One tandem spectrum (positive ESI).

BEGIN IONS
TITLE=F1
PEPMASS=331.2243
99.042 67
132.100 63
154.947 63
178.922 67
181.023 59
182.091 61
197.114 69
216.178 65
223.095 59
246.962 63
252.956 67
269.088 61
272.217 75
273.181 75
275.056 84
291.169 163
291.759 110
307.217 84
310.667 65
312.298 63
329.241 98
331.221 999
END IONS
Ion formula probably C19H32NaO3+. This ion alone may not settle the call. Eluted at 8.3 min.

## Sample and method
Organism or sample type: Homo sapiens
Acquired on: maXis 4G
Preparation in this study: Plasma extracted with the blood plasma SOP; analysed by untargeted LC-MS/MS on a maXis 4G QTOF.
Clinical group: liver cirrhosis
Material: blood plasma
Title: Nobel twin study blood plasma
Keywords: blood, serum, twins, NAFLD, Cirrhosis
